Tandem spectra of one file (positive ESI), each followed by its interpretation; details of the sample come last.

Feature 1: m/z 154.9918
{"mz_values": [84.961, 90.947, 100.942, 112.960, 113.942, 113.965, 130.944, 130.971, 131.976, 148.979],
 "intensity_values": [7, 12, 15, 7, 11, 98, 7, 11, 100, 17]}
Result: Likely inorganic or metal-containing ion. This scan alone may not settle the call. (p = 0.73). RT = 10.3 min

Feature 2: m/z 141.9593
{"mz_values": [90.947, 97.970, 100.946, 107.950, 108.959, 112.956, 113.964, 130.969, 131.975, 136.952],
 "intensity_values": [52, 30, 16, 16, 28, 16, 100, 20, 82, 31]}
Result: Likely inorganic or metal-containing ion. (p = 0.80). RT = 10.2 min

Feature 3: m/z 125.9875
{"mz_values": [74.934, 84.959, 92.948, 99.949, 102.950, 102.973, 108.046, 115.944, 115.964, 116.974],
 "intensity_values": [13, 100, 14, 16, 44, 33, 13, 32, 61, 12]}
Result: Likely inorganic or metal-containing ion. This scan alone may not settle the call. (p = 0.75). RT = 10.3 min

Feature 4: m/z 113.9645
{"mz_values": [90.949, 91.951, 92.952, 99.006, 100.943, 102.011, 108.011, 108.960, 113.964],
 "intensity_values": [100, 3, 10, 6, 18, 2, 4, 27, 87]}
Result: Likely iron adduct ion: FeC2H4NO+. (p = 0.96). RT = 10.1 min

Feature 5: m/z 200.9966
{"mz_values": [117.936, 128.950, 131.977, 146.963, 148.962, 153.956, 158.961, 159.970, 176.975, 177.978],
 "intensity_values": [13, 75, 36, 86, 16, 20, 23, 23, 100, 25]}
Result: Likely inorganic or metal-containing ion. (p = 0.80). RT = 10.3 min

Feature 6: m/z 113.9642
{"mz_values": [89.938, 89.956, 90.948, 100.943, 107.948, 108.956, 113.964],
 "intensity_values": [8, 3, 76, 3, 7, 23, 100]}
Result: Likely inorganic or metal-containing ion. (p = 0.80). RT = 10.6 min

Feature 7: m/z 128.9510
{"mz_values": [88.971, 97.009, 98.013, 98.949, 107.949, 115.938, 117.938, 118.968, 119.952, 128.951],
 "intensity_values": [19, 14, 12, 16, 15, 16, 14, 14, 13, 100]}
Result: Ion formula probably C2H3Cl2O2+. This scan alone may not settle the call. Much of the strong signal is not assigned to this ion. RT = 10.4 min

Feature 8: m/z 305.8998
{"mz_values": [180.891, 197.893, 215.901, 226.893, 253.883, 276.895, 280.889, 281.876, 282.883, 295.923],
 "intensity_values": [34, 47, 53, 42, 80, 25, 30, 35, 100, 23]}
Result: Likely inorganic or metal-containing ion. This scan alone may not settle the call. (p = 0.78). RT = 10.2 min

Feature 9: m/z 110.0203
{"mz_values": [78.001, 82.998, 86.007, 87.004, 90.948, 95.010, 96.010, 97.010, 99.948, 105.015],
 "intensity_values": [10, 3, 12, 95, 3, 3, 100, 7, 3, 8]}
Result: Likely magnesium adduct ion: MgC2H4N3O+. This scan alone may not settle the call. (p = 0.90). RT = 10.5 min

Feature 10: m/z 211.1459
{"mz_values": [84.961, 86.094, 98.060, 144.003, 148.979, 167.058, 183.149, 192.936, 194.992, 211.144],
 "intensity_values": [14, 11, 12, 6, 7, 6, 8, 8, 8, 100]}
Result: Ion formula C11H19N2O2+; adduct and structure open. This scan alone may not settle the call. RT = 10.3 min

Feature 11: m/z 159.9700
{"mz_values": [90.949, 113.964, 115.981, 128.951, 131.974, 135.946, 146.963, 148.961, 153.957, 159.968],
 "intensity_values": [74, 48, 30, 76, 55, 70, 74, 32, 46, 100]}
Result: Likely inorganic or metal-containing ion. This scan alone may not settle the call. (p = 0.78). RT = 10.2 min

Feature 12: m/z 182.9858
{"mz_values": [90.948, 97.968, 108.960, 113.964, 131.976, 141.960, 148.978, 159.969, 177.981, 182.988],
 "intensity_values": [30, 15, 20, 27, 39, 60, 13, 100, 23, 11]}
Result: Likely inorganic or metal-containing ion. (p = 0.80). RT = 10.7 min

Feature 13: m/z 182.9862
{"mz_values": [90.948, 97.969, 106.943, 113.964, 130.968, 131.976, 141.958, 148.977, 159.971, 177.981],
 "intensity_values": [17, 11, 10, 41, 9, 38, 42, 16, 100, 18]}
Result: Likely inorganic or metal-containing ion. (p = 0.80). RT = 10.1 min

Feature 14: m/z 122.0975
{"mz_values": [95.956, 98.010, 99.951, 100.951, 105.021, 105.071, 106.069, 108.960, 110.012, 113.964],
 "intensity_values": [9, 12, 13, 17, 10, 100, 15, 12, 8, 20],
 "assignment": ["", "", "", "", "", "C8H9+ (NH3 lost)", "", "", "", ""]}
Result: Ion formula probably C8H12N+. (p = 0.79). RT = 10.4 min

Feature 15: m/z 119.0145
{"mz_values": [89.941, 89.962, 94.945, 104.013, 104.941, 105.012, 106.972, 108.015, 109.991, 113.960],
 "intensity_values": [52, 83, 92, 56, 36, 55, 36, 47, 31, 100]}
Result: Likely inorganic or metal-containing ion. This scan alone may not settle the call. (p = 0.75). RT = 10.4 min

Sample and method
Source given for the study: Escherichia coli
Mass spectrometer: maXis 4G
This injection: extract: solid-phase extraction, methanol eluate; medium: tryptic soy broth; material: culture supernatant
Title: AMG Bloom Attack
